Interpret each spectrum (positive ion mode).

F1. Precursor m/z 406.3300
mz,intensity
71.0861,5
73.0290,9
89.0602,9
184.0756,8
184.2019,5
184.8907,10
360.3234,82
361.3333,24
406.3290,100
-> Best ion formula, uncertain: C25H44NO3+. This scan alone may not settle the call. Estimated probability 0.83. Observed at 5.9 min.
Chance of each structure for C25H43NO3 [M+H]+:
  2-amino-3-(4-hexadecoxyphenyl)propanoic acid, CCCCCCCCCCCCCCCCOc1ccc(CC(N)C(=O)O)cc1: 14%
  2-(hexadecylamino)-3-(4-hydroxyphenyl)propanoic acid, CCCCCCCCCCCCCCCCNC(Cc1ccc(O)cc1)C(=O)O: 7%
  not listed: 79%
Annotated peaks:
  71.0861 C5H11+
  73.0290 C3H5O2+
  360.3234 C24H42NO+ loss of CH2O2
  406.3290 C25H44NO3+ precursor

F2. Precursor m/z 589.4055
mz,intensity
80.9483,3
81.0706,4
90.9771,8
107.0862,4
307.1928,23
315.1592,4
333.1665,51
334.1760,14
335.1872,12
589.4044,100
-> Best ion formula, uncertain: C33H58NaO7+. This scan alone may not settle the call. Estimated probability 0.76. Observed at 6.0 min.
Annotated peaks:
  81.0706 C6H9+
  107.0862 C8H11+
  307.1928 C18H27O4+
  333.1665 C17H26NaO5+
  335.1872 C19H27O5+
  589.4044 C33H58NaO7+ precursor

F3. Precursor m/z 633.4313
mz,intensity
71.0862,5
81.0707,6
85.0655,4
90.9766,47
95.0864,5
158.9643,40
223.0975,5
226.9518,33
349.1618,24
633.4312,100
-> Best ion formula, uncertain: C35H62NaO8+. This ion alone may not settle the call. Observed at 6.0 min.

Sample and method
Organism: Homo sapiens
MS platform: Q Exactive
Preparation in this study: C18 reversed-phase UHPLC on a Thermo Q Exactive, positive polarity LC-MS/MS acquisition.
Material: feces
Method: C18 RP-UHPLC, positive mode, Q Exactive
Dataset: ONR HumanStudy
